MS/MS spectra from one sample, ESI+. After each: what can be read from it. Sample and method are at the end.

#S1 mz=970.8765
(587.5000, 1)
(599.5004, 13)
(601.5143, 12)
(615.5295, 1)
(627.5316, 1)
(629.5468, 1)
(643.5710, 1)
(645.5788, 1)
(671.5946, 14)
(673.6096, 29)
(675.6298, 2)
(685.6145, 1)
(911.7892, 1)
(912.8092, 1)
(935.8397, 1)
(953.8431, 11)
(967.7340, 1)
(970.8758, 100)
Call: Composition C62H116NO6+; not identified further. This scan alone may not settle the call. RT = 11.1 min

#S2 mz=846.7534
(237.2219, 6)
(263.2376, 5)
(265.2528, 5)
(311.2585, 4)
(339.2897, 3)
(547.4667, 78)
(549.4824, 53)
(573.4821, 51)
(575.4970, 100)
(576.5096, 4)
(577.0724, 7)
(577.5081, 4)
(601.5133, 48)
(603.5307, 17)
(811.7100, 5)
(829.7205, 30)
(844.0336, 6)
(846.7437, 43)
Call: Composition C53H100NO6+; not identified further. This scan alone may not settle the call. RT = 10.1 min

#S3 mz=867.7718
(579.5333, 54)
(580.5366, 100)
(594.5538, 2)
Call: Composition C55H104NaO5+; not identified further. This ion alone may not settle the call. RT = 11.0 min

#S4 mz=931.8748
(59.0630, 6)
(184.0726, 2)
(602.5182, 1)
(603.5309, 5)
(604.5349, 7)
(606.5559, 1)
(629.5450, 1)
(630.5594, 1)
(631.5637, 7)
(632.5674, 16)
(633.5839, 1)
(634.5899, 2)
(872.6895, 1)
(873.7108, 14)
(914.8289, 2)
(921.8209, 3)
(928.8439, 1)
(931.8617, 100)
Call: Ion formula probably C59H115N2O5+. This ion alone may not settle the call. RT = 11.3 min

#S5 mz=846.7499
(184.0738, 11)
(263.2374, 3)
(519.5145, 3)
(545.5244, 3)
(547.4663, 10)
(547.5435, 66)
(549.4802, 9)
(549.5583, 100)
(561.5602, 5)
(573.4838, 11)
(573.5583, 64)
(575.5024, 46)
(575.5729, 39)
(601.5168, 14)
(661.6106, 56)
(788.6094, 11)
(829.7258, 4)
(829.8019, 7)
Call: Ion formula probably C53H100NO6+. Confidence 0.55. RT = 11.3 min.
Peak formulas, by exact mass: 184.0738 C9H12O4+•; 547.5435 C37H71O2+; 561.5602 C38H73O2+; 573.5583 C39H73O2+; 575.5024 C37H67O4+; 601.5168 C39H69O4+; 661.6106 C43H81O4+; 829.7258 C53H97O6+ (NH3 lost)

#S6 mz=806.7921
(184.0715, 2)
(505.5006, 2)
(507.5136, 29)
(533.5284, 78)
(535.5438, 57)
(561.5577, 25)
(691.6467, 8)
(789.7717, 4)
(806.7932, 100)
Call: Ion formula probably C52H104NO4+. Confidence 0.62. RT = 11.2 min.
Peak formulas, by exact mass: 507.5136 C34H67O2+; 533.5284 C36H69O2+; 535.5438 C36H71O2+; 789.7717 C52H101O4+ (NH3 lost); 806.7932 C52H104NO4+ precursor

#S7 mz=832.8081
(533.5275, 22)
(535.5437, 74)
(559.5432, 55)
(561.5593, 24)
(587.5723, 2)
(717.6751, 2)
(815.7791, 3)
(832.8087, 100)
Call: Ion formula probably C54H106NO4+. This ion alone may not settle the call. Confidence 0.50. RT = 11.2 min.
Peak formulas, by exact mass: 533.5275 C36H69O2+; 535.5437 C36H71O2+; 559.5432 C38H71O2+; 561.5593 C38H73O2+; 832.8087 C54H106NO4+ precursor

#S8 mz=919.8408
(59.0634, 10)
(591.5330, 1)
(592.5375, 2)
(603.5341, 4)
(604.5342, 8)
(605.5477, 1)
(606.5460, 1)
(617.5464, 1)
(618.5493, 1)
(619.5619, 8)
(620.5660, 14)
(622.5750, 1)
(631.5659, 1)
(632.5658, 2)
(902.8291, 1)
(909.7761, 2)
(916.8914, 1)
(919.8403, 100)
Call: Ion formula probably C57H111N2O6+. This ion alone may not settle the call. Confidence 0.77. RT = 10.9 min.
Peak formulas, by exact mass: 604.5342 C38H70NO4+; 605.5477 C34H73N2O6+; 606.5460 C38H72NO4+; 618.5493 C39H72NO4+; 619.5619 C35H75N2O6+; 620.5660 C39H74NO4+; 622.5750 C39H76NO4+; 632.5658 C40H74NO4+; 919.8403 C57H111N2O6+ precursor

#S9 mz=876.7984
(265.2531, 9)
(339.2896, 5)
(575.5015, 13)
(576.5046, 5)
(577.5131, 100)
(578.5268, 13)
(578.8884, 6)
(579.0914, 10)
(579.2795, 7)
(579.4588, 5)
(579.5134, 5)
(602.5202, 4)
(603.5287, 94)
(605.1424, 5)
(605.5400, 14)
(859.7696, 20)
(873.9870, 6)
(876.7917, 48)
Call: Ion formula probably C55H106NO6+. This spectrum alone may not be enough to confirm it. RT = 10.6 min

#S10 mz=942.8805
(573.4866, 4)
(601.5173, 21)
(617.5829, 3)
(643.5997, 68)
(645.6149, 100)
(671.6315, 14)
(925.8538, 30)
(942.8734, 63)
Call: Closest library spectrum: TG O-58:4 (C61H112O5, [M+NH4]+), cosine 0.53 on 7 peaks; too weak to name it. No formula scored well. RT = 11.3 min

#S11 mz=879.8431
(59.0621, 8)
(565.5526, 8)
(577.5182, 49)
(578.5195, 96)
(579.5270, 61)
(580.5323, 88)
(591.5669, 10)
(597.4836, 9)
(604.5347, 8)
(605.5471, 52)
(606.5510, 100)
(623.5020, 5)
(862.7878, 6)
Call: Ion formula probably C55H111N2O5+. This ion alone may not settle the call. RT = 11.3 min

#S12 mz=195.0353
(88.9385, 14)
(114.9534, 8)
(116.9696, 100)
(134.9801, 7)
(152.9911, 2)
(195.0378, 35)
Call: Likely inorganic or metal-containing ion. Confidence 0.80. RT = 10.8 min

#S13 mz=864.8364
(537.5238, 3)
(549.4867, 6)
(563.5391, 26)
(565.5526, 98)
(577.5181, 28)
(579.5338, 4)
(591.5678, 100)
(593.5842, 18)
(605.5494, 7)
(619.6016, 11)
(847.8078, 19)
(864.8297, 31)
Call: Ion formula probably C55H110NO5+. This scan alone may not settle the call. RT = 11.2 min

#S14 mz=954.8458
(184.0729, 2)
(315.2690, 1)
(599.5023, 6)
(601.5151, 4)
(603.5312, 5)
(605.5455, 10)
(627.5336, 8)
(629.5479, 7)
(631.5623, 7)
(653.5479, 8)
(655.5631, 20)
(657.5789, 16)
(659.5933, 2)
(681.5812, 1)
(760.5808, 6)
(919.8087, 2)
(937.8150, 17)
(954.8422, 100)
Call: Ion formula probably C59H113NNaO6+. This ion alone may not settle the call. Confidence 0.70. RT = 10.8 min.
Peak formulas, by exact mass: 315.2690 C22H35O+; 599.5023 C37H68NaO4+; 601.5151 C37H70NaO4+; 603.5312 C37H72NaO4+; 627.5336 C39H72NaO4+; 629.5479 C39H74NaO4+; 631.5623 C39H76NaO4+; 653.5479 C41H74NaO4+; 655.5631 C41H76NaO4+; 657.5789 C41H78NaO4+; 659.5933 C41H80NaO4+; 681.5812 C43H78NaO4+; 954.8422 C59H113NNaO6+ precursor

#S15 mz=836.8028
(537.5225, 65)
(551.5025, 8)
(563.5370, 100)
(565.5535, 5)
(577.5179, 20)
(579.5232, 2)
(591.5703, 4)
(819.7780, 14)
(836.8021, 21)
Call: Composition C53H106NO5+; not identified further. RT = 10.9 min

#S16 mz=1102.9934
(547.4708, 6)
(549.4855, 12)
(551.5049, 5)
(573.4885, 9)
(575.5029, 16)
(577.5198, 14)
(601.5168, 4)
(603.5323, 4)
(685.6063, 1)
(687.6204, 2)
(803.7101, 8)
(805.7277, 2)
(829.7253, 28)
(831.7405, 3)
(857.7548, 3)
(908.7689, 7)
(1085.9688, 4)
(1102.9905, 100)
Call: Ion formula probably C69H132NO8+. RT = 11.2 min

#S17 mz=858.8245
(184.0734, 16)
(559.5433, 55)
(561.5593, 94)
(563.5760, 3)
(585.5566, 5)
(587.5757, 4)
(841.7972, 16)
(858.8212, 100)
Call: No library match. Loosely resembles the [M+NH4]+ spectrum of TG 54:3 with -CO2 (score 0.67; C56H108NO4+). No formula scored well. RT = 11.3 min

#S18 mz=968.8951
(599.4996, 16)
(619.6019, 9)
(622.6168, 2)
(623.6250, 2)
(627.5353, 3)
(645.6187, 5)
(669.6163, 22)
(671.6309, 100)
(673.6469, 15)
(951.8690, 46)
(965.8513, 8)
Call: Ion formula probably C63H118NO5+. This ion alone may not settle the call. RT = 11.4 min

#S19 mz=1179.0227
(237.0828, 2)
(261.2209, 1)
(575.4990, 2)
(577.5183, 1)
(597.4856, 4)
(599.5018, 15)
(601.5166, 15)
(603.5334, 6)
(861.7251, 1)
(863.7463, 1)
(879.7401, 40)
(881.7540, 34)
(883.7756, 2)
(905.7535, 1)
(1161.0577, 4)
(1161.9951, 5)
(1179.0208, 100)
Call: Ion formula probably C75H136NO8+. RT = 11.1 min

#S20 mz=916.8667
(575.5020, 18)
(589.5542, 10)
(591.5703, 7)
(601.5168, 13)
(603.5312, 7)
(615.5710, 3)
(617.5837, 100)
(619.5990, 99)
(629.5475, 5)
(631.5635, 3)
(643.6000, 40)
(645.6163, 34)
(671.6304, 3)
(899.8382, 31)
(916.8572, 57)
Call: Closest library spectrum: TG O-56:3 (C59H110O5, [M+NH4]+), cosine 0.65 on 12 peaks; too weak to name it. No formula scored well. RT = 11.3 min

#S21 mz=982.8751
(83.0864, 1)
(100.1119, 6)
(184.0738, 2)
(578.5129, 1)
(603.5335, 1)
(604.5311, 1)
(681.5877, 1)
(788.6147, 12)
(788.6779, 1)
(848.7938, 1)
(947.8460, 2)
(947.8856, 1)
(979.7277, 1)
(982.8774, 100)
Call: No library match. No formula scored well. Losses from the precursor: H2O + NH3 to 947.8460. Small ions: 100.1119 C6H14N+. RT = 10.6 min

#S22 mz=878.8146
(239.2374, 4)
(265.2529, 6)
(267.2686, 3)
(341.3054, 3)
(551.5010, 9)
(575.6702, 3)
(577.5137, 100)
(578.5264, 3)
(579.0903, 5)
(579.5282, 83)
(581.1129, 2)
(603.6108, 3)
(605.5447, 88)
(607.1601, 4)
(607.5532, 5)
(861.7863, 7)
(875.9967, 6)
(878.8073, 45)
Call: Composition C55H108NO6+; not identified further. This scan alone may not settle the call. RT = 10.8 min

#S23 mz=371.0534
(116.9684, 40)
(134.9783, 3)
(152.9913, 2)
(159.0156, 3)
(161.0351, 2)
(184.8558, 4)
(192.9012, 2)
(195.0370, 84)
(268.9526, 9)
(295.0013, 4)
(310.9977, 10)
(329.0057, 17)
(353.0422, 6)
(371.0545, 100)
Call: Likely metal adduct ion. Confidence 0.78. RT = 11.0 min

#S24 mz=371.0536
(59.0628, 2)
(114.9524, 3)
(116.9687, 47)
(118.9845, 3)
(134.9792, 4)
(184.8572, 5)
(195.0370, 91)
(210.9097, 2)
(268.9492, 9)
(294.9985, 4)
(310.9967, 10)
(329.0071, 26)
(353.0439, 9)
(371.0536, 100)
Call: Likely metal adduct ion. Confidence 0.78. RT = 11.3 min

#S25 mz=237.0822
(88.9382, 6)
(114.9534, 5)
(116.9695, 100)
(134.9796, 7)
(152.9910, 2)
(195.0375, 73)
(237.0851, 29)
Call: Reads as calcium adduct ion (CaC8H21O3S+). Confidence 0.93. RT = 10.8 min

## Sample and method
Organism: Mus musculus
Study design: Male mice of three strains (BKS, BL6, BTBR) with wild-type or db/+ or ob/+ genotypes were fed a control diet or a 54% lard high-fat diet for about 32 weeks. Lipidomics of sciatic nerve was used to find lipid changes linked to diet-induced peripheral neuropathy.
Genotype: wild type
Material: sciatic nerve
Time: 36 weeks of age
Method: QTOF positive mode
Strain: BKS (C57BLKS/J)
Treatment: high-fat diet (54% kcal lard)
Title: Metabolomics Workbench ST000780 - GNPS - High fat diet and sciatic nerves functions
